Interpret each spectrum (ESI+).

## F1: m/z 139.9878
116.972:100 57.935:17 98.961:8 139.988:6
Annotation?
Reads as inorganic or metal-containing ion. RT = 10.6 min

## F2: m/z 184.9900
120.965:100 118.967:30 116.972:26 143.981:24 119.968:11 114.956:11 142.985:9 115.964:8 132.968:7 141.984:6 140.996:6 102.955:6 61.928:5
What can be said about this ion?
Reads as inorganic or metal-containing ion. RT = 10.6 min

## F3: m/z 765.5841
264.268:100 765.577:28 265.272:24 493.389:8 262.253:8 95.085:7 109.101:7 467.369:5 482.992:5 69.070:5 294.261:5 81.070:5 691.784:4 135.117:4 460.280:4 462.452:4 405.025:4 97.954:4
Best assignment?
By mass alone: 109.101 C8H13+, 95.085 C7H11+. No confident formula. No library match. RT = 10.6 min

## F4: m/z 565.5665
310.310:100[C20H40NO+] 282.278:96[C18H36NO+] 327.338:37[C20H43N2O+] 309.327:32[C20H41N2+] 281.295:30[C18H37N2+] 299.305:23[C18H39N2O+] 488.756:8 264.268:7 102.944:6 198.017:6 57.070:6[C4H9+] 324.776:6 103.911:6 439.142:5 488.676:5 186.139:5 51.914:4
Annotation?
Likely N-[2-(hexadecanoylamino)ethyl]octadecanamide, CCCCCCCCCCCCCCCCCC(=O)NCCNC(=O)CCCCCCCCCCCCCCC or a close isomer (C36H72N2O2, [M+H]+). RT = 10.7 min.
Possible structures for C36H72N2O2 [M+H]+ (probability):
  N-[2-(hexadecanoylamino)ethyl]octadecanamide, CCCCCCCCCCCCCCCCCC(=O)NCCNC(=O)CCCCCCCCCCCCCCC 72%
  not listed 28%

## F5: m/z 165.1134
115.964:100 165.114:91[C8H13N4+ precursor] 124.087:72[C6H10N3+ (C2H3N lost)] 148.087:67[C8H10N3+ (NH3 lost)] 83.061:63[C4H7N2+ (C4H6N2 lost)] 116.972:39 133.975:19 125.082:16[C5H9N4+ (C3H4 lost)] 107.060:14[C6H7N2+ (C2H6N2 lost)] 147.092:5 149.071:4 123.092:4[C7H11N2+ (CH2N2 lost)] 59.061:4[C2H7N2+] 149.082:4 140.144:3 113.990:3
Annotation?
Best ion formula, uncertain: C8H13N4+. RT = 10.7 min

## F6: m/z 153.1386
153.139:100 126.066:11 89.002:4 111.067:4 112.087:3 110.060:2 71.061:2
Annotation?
Best ion formula, uncertain: C9H17N2+. A better scan would help confirm this. RT = 10.7 min

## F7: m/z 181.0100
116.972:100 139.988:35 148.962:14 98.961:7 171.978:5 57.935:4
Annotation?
Reads as inorganic or metal-containing ion. RT = 10.7 min

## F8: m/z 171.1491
89.071:100[C3H9N2O+ (C6H10 lost)] 171.149:80[C9H19N2O+ precursor] 72.045:61[C3H6NO+ (C6H13N lost)] 116.972:19 83.086:7[C6H11+ (C3H8N2O lost)] 113.126:5 142.029:5 55.055:5[C4H7+] 89.965:5 78.941:5 58.999:4
What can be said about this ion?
C9H19N2O+; most likely C9H18N2O as [M+H]+. No structure assigned. RT = 10.7 min.
Possible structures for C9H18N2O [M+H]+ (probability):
  3-Cyclohexyl-1,1-dimethylurea, CN(C)C(=O)NC1CCCCC1 19%
  not listed 81%

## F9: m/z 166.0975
115.964:100 124.087:87[C6H10N3+ (C2H2O lost)] 166.097:63[C8H12N3O+ precursor] 125.083:40 83.061:35[C4H7N2+ (C4H5NO lost)] 116.972:35 133.975:24 148.088:22[C8H10N3+ (H2O lost)] 107.061:16[C6H7N2+ (C2H5NO lost)] 84.946:15 102.957:14 125.072:10 149.082:6 125.973:5 123.091:4 84.045:3 63.939:2
What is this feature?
C8H12N3O+; most likely C8H11N3O as [M+H]+. No structure assigned. A better scan would help confirm this. RT = 10.8 min

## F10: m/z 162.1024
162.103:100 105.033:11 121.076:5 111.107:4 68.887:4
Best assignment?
The ion is C9H12N3+. A better scan would help confirm this. RT = 10.8 min

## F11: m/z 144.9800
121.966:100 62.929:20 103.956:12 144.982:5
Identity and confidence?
Reads as inorganic or metal-containing ion. A better scan would help confirm this. RT = 10.8 min

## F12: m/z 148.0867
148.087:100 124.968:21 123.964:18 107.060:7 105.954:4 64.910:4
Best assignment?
The ion is C8H10N3+. A better scan would help confirm this. RT = 10.8 min

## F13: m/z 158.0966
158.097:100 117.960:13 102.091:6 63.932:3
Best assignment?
Reads as inorganic or metal-containing ion. A better scan would help confirm this. RT = 10.9 min

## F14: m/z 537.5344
282.279:100[C18H36NO+] 281.295:29[C18H37N2+] 299.306:24[C18H39N2O+] 283.283:10 537.532:2[C34H69N2O2+ precursor]
Annotation?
[M+H]+ of C34H68N2O2; a weak lead is N-[2-(hexadecanoylamino)ethyl]hexadecanamide, CCCCCCCCCCCCCCCC(=O)NCCNC(=O)CCCCCCCCCCCCCCC or something close to it. Class: Fatty Acyls. RT = 10.9 min.
Possible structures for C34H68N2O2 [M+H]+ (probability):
  N-[2-(hexadecanoylamino)ethyl]hexadecanamide, CCCCCCCCCCCCCCCC(=O)NCCNC(=O)CCCCCCCCCCCCCCC 68%
  not listed 32%

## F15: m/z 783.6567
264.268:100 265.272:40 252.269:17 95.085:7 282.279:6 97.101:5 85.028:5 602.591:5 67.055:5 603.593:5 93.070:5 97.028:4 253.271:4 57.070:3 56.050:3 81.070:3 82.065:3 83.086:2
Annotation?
By mass alone: 97.101 C7H13+, 95.085 C7H11+, 85.028 C4H5O2+. No confident formula. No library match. RT = 10.9 min

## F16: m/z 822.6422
822.643:100[C46H89NNaO9+ precursor] 484.325:23[C24H47NNaO7+] 203.053:10[C6H12NaO6+] 485.326:3 660.595:2[C42H78NO4+] 185.042:2[C6H10NaO5+] 591.529:2 486.815:2 264.269:2[C18H34N+] 155.119:1 109.038:1 62.893:1
Which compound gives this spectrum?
C46H89NNaO9+; most likely C46H89NO9 as [M+Na]+. No structure assigned. RT = 11.0 min

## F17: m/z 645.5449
264.269:100 341.305:53[C21H41O3+] 287.237:47[C20H31O+] 269.226:25[C20H29+] 95.085:25[C7H11+] 203.180:22[C15H23+] 81.070:19[C6H9+] 252.269:19 57.070:18[C4H9+] 133.101:17[C10H13+] 71.086:16[C5H11+] 121.101:8[C9H13+] 119.086:8[C9H11+] 131.086:8[C10H11+] 67.054:7[C5H7+] 161.133:7[C12H17+] 85.101:7[C6H13+] 189.163:6[C14H21+]
Which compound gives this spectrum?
The ion is C41H73O5+. Class: Glycerolipids. RT = 11.1 min

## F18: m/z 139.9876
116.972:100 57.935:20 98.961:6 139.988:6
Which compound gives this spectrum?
Reads as inorganic or metal-containing ion. RT = 11.1 min

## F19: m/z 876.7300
293.211:100[C18H29O3+] 95.086:14[C7H11+] 81.070:12[C6H9+] 71.086:10[C5H11+] 83.086:9[C6H11+] 67.055:8[C5H7+] 294.215:8 69.070:8[C5H9+] 57.070:8[C4H9+] 109.101:8[C8H13+] 107.085:5[C8H11+] 605.477:5[C37H65O6+] 97.101:4[C7H13+] 549.488:4[C35H65O4+] 99.081:4 275.200:4 121.101:3 123.117:3
Annotation?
Best ion formula, uncertain: C53H98NO8+. RT = 11.2 min

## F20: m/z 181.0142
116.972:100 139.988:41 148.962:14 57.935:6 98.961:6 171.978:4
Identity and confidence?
Reads as inorganic or metal-containing ion. RT = 11.2 min

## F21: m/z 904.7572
81.070:100[C6H9+] 293.210:83[C18H29O3+] 95.086:76[C7H11+] 109.101:69[C8H13+] 67.055:68[C5H7+] 93.070:47[C7H9+] 83.086:46[C6H11+] 69.070:43[C5H9+] 294.215:42 97.101:36[C7H13+] 71.086:36[C5H11+] 277.216:32[C18H29O2+] 121.101:30[C9H13+] 79.054:23[C6H7+] 99.081:17[C6H11O+] 107.086:16[C8H11+] 57.070:16[C4H9+] 135.117:15[C10H15+]
Annotation?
Best ion formula, uncertain: C55H102NO8+. RT = 11.4 min

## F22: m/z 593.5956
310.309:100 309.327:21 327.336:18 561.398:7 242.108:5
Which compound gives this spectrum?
The ion is C38H77N2O2+. RT = 11.4 min

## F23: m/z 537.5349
282.279:100[C18H36NO+] 281.295:29[C18H37N2+] 299.305:25[C18H39N2O+] 283.283:9 537.539:6[C34H69N2O2+ precursor]
Which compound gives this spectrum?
[M+H]+ of C34H68N2O2; a weak lead is N-[2-(hexadecanoylamino)ethyl]hexadecanamide, CCCCCCCCCCCCCCCC(=O)NCCNC(=O)CCCCCCCCCCCCCCC or something close to it. Class: Fatty Acyls. RT = 11.4 min.
Possible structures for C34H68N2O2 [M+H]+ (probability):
  N-[2-(hexadecanoylamino)ethyl]hexadecanamide, CCCCCCCCCCCCCCCC(=O)NCCNC(=O)CCCCCCCCCCCCCCC 68%
  not listed 32%

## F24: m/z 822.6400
822.643:100[C46H89NNaO9+ precursor] 484.325:14 264.269:11[C18H34N+] 248.911:7 494.005:6 221.018:6 349.389:6
Best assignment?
Tentatively the lipid HexCer 40:1;O3 (C46H89NO9, [M+Na]+). A better scan would help confirm this. RT = 11.5 min

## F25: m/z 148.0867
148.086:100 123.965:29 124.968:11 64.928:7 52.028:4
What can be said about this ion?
Best ion formula, uncertain: C8H10N3+. A better scan would help confirm this. RT = 11.5 min

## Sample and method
Sample origin: Mus musculus
Acquired on: Q Exactive
Preparation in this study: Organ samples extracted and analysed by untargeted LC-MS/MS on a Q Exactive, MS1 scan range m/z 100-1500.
Sample: sex: female; material: brain
Title: ABX 3D Mouse Plates 22-28
MassIVE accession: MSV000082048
